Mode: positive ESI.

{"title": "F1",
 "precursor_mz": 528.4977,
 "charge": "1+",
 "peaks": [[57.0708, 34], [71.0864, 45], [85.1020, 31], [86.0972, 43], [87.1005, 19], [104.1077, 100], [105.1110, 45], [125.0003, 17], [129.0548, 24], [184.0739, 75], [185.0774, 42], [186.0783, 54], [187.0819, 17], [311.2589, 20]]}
Fragments with one fitting formula: 104.1077 C5H14NO+, 86.0972 C5H12N+, 85.1020 C6H13+, 71.0864 C5H11+, 57.0708 C4H9+. Formula: undetermined. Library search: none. Elutes at 4.9 min.

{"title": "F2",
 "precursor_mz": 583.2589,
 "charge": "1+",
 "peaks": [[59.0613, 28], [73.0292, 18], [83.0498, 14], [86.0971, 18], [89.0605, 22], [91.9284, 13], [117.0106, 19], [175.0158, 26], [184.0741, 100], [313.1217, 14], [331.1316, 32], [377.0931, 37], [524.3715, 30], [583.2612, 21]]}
Fragments with one fitting formula: 89.0605 C4H9O2+, 86.0971 C5H12N+, 73.0292 C3H5O2+, 59.0613 C2H7N2+. Formula: undetermined. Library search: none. Elutes at 4.8 min.

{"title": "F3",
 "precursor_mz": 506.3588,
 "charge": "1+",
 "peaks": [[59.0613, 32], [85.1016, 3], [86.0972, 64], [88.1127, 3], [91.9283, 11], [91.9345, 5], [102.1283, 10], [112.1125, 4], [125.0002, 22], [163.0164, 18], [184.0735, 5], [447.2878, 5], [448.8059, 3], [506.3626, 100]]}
Ion formula probably C26H53NO6P+. Class: Glycerophospholipids. Elutes at 4.9 min.
Annotated peaks: 85.1016: C6H13+; 86.0972: C5H12N+; 88.1127: C5H14N+; 102.1283: C6H16N+; 112.1125: C7H14N+; 125.0002: C2H6O4P+; 163.0164: C5H8O4P+; 447.2878: C23H44O6P+ (C3H9N lost); 506.3626: precursor

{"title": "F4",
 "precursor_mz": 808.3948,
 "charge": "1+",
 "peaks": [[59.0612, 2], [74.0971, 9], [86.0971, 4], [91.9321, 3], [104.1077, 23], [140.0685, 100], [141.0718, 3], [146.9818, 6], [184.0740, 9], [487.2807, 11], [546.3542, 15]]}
Fragments with one fitting formula: 104.1077 C5H14NO+, 74.0971 C4H12N+. Formula: undetermined. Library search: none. Elutes at 4.9 min.

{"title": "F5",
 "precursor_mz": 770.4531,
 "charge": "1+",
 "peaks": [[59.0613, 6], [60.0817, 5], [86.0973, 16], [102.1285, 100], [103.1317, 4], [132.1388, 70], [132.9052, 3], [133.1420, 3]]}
Fragments with one fitting formula: 132.1388 C7H18NO+, 102.1285 C6H16N+, 86.0973 C5H12N+, 59.0613 C2H7N2+. Formula: undetermined. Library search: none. Elutes at 4.8 min.

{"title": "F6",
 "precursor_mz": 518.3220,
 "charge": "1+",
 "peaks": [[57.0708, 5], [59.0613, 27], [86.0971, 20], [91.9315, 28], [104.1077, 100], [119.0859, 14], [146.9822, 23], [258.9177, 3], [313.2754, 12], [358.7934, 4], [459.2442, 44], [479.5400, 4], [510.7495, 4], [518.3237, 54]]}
Tentatively the lipid LPC 16:0 (C24H50NO7P, [M+Na]+). Elutes at 5.0 min.
Annotated peaks: 57.0708: C4H9+; 86.0971: C5H12N+; 104.1077: C5H14NO+; 119.0859: C9H11+; 146.9822: C2H5NaO4P+; 313.2754: C19H37O3+; 518.3237: precursor

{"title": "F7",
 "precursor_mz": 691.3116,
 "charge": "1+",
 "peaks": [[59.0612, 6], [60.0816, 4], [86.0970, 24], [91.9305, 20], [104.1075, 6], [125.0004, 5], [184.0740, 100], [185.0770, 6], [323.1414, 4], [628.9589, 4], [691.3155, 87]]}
Fragments with one fitting formula: 104.1075 C5H14NO+, 86.0970 C5H12N+, 59.0612 C2H7N2+. Formula: undetermined. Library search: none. Elutes at 5.0 min.

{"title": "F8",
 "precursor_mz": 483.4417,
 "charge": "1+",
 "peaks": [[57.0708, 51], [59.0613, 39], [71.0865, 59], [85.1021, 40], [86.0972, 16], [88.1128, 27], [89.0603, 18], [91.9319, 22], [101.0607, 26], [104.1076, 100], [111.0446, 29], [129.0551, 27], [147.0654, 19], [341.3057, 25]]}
Fragments with one fitting formula: 104.1076 C5H14NO+, 89.0603 C4H9O2+, 88.1128 C5H14N+, 86.0972 C5H12N+, 85.1021 C6H13+, 71.0865 C5H11+, 59.0613 C2H7N2+, 57.0708 C4H9+. Formula: undetermined. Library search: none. Elutes at 4.8 min.

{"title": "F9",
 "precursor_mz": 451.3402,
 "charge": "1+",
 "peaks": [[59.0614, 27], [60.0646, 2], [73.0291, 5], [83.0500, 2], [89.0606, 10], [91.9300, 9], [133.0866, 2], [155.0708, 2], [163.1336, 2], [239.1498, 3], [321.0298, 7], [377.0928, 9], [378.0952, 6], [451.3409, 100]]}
Fragments with one fitting formula: 163.1336 C8H19O3+, 89.0606 C4H9O2+, 73.0291 C3H5O2+, 59.0614 C2H7N2+. Formula: undetermined. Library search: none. Elutes at 4.8 min.

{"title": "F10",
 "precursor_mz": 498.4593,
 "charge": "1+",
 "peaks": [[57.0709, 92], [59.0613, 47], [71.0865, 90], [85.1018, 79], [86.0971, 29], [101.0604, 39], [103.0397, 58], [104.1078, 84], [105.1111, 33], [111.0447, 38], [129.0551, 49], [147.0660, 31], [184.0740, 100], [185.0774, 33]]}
Fragments with one fitting formula: 104.1078 C5H14NO+, 103.0397 C4H7O3+, 86.0971 C5H12N+, 85.1018 C6H13+, 71.0865 C5H11+, 59.0613 C2H7N2+, 57.0709 C4H9+. Formula: undetermined. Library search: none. Elutes at 4.9 min.

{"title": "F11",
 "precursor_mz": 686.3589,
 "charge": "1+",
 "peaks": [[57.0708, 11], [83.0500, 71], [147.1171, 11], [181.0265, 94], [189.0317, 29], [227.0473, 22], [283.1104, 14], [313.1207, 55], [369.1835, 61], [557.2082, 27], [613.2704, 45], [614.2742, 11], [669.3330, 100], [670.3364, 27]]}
C34H58NO9P2+; most likely C34H54O9P2 as [M+NH4]+. No structure assigned. Elutes at 4.8 min.
Annotated peaks: 57.0708: C4H9+; 83.0500: C5H7O+; 147.1171: C11H15+; 181.0265: C5H10O5P+; 189.0317: C7H10O4P+; 227.0473: C10H12O4P+; 283.1104: C14H20O4P+; 313.1207: C15H22O5P+; 369.1835: C19H30O5P+; 557.2082: C26H39O9P2+; 613.2704: C30H47O9P2+ (C4H11N lost); 669.3330: C34H55O9P2+ (NH3 lost)

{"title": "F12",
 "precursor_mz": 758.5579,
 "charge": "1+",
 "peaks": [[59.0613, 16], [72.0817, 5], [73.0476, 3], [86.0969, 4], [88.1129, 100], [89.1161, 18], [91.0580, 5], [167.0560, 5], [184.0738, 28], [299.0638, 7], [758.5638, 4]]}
Fragments with one fitting formula: 88.1129 C5H14N+, 72.0817 C4H10N+, 59.0613 C2H7N2+. Formula: undetermined. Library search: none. Elutes at 4.9 min.

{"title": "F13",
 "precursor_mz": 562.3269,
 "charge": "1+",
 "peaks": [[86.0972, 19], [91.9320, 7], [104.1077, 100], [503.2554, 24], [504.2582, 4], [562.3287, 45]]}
Tentatively the lipid LPC 18:0 (C26H54NO7P, [M+K]+). Elutes at 4.9 min.
Annotated peaks: 86.0972: C5H12N+; 104.1077: C5H14NO+; 503.2554: C23H45KO7P+ (C3H9N lost); 562.3287: precursor

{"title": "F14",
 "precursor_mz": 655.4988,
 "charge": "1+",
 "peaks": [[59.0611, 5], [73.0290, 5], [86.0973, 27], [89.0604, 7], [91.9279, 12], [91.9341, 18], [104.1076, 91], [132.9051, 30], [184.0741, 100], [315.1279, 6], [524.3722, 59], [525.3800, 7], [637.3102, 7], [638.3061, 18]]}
Fragments with one fitting formula: 104.1076 C5H14NO+, 89.0604 C4H9O2+, 86.0973 C5H12N+, 73.0290 C3H5O2+, 59.0611 C2H7N2+. Formula: undetermined. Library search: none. Elutes at 4.9 min.

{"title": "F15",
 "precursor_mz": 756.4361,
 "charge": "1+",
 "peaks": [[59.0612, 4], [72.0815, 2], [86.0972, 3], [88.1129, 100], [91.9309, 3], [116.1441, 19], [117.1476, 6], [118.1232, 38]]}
Fragments with one fitting formula: 118.1232 C6H16NO+, 116.1441 C7H18N+, 88.1129 C5H14N+. Tentative formulas, best first: C35H66NO16+ (score 0.24, explains 79%). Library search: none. Elutes at 4.8 min.

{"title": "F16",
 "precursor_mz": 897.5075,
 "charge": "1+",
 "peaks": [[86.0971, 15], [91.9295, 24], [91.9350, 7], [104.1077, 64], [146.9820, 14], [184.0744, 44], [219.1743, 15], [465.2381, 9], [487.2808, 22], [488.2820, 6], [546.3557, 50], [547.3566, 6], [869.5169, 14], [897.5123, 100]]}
Mass differences fit CO to 869.5169. Fragments with one fitting formula: 104.1077 C5H14NO+, 86.0971 C5H12N+. Formula: undetermined. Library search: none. Elutes at 5.0 min.

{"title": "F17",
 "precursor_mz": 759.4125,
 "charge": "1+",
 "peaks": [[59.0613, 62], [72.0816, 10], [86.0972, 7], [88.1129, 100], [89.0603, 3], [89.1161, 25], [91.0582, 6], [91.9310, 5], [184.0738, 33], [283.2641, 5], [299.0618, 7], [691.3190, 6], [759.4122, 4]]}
Fragments with one fitting formula: 88.1129 C5H14N+, 86.0972 C5H12N+, 72.0816 C4H10N+, 59.0613 C2H7N2+. Formula: undetermined. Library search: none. Elutes at 4.9 min.

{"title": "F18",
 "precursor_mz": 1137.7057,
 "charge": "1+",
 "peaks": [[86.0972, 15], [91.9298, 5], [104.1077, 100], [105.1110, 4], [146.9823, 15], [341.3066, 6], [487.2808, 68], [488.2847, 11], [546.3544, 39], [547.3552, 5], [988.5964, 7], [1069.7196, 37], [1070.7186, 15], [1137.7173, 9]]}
Fragments with one fitting formula: 104.1077 C5H14NO+, 86.0972 C5H12N+. Formula: undetermined. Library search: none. Elutes at 4.9 min.

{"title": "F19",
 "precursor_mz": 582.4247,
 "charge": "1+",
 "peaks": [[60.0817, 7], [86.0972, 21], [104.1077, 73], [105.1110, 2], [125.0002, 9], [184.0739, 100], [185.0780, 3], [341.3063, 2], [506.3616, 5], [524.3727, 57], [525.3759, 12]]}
Fragments with one fitting formula: 104.1077 C5H14NO+, 86.0972 C5H12N+, 60.0817 C3H10N+. Formula: undetermined. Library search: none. Elutes at 4.9 min.

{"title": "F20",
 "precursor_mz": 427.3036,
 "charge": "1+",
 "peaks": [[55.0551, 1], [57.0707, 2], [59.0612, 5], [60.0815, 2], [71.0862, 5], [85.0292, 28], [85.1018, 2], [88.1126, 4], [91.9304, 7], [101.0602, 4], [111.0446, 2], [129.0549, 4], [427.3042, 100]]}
C22H44NaO6+; most likely C22H44O6 as [M+Na]+. No structure assigned. Class: Glycerolipids. This ion alone may not settle the call. Elutes at 4.8 min.
Annotated peaks: 57.0707: C4H9+; 71.0862: C5H11+; 85.0292: C4H5O2+; 85.1018: C6H13+; 101.0602: C5H9O2+; 111.0446: C6H7O2+; 129.0549: C6H9O3+; 427.3042: precursor

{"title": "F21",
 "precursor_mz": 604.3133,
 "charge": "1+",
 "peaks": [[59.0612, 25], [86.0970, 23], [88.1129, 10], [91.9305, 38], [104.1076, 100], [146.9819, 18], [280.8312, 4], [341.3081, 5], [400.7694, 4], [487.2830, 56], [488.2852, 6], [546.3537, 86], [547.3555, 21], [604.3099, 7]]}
Fragments with one fitting formula: 104.1076 C5H14NO+, 88.1129 C5H14N+, 86.0970 C5H12N+, 59.0612 C2H7N2+. Formula: undetermined. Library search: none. Elutes at 5.0 min.

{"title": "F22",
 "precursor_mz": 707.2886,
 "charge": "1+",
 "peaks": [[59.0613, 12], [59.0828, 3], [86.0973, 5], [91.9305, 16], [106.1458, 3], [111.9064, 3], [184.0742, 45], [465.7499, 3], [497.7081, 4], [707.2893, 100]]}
Fragments with one fitting formula: 86.0973 C5H12N+, 59.0613 C2H7N2+. Formula: undetermined. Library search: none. Elutes at 4.8 min.

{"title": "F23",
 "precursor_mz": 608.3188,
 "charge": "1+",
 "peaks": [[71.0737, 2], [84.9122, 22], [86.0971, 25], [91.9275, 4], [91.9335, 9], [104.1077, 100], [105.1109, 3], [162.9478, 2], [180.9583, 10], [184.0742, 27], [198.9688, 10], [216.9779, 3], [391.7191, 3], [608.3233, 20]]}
Ion formula probably C28H51NO11P+. Elutes at 4.9 min.
Annotated peaks: 86.0971: C5H12N+; 104.1077: C5H14NO+; 608.3233: precursor
Ranked candidates for C28H50NO11P [M+H]+: 2-(prostaglandin G2)-glycero-3-phosphocholine, CCCCCC(C=CC1C2CC(OO2)C1CC=CCCCC(=O)OC(CO)COP(=O)([O-])OCC[N+](C)(C)C)OO: 27%; not listed: 73%

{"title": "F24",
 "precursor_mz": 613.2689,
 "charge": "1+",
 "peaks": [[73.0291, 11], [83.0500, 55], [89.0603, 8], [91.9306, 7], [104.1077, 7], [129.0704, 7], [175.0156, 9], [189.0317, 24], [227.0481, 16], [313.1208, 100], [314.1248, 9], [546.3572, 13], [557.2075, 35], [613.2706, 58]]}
Mass differences fit C4H8 to 557.2075. Fragments with one fitting formula: 129.0704 C10H9+, 104.1077 C5H14NO+, 89.0603 C4H9O2+, 73.0291 C3H5O2+. Formula: undetermined. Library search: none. Elutes at 4.8 min.

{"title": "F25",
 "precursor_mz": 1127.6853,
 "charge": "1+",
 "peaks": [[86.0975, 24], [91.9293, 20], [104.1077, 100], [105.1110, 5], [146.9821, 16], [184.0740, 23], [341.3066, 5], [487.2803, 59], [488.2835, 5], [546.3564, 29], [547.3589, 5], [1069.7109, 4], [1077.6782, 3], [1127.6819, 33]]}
Fragments with one fitting formula: 104.1077 C5H14NO+, 86.0975 C5H12N+. Formula: undetermined. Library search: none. Elutes at 4.9 min.

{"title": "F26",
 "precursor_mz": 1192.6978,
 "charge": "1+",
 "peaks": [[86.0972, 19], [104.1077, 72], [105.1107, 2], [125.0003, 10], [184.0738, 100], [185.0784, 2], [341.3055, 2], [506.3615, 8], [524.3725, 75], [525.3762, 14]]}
Fragments with one fitting formula: 104.1077 C5H14NO+, 86.0972 C5H12N+. Formula: undetermined. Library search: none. Elutes at 4.9 min.

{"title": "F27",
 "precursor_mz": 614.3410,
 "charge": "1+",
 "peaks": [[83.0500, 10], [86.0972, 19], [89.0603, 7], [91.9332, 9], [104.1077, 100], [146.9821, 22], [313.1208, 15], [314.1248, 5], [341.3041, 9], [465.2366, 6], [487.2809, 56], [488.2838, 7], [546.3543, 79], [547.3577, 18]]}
Fragments with one fitting formula: 104.1077 C5H14NO+, 89.0603 C4H9O2+, 86.0972 C5H12N+. Formula: undetermined. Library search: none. Elutes at 4.9 min.

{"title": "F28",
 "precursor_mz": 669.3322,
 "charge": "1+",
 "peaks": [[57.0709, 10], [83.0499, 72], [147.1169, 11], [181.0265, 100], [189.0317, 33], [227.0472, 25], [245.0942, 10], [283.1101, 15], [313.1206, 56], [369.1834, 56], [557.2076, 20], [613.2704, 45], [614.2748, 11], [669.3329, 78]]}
C34H55O9P2+; most likely C34H54O9P2 as [M+H]+. No structure assigned. Elutes at 4.8 min.
Annotated peaks: 57.0709: C4H9+; 83.0499: C5H7O+; 147.1169: C11H15+; 181.0265: C5H10O5P+; 189.0317: C7H10O4P+; 227.0472: C10H12O4P+; 245.0942: C11H18O4P+; 283.1101: C14H20O4P+; 313.1206: C15H22O5P+; 369.1834: C19H30O5P+; 557.2076: C26H39O9P2+; 613.2704: C30H47O9P2+ (C4H8 lost); 669.3329: precursor
Ranked candidates for C34H54O9P2 [M+H]+: COP(=O)(OCC1(CO)COP(=O)(Oc2ccc(C(C)(C)C)cc2C(C)(C)C)OC1)Oc1ccc(C(C)(C)C)cc1C(C)(C)C (in silico): 19%; not listed: 81%

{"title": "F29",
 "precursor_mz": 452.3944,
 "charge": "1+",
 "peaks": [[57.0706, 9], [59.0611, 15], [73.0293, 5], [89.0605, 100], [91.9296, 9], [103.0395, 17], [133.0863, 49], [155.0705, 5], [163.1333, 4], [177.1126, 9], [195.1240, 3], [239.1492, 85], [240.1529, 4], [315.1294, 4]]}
Likely CCCCCCCCCCCCCCOCCOCCOCCOCCOCCO or a close isomer (C24H50O6, [M+NH4]+). Class: Organooxygen compounds. Elutes at 4.9 min.
Annotated peaks: 57.0706: C4H9+; 73.0293: C3H5O2+; 103.0395: C4H7O3+; 155.0705: C8H11O3+; 239.1492: C10H23O6+
Ranked candidates for C24H50O6 [M+NH4]+: CCCCCCCCCCCCCCOCCOCCOCCOCCOCCO: 73%; not listed: 27%

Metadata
Mass spectrometer: Q-Exactive
Preparation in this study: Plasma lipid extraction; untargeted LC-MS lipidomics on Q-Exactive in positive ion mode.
Run type: pooled QC
Project: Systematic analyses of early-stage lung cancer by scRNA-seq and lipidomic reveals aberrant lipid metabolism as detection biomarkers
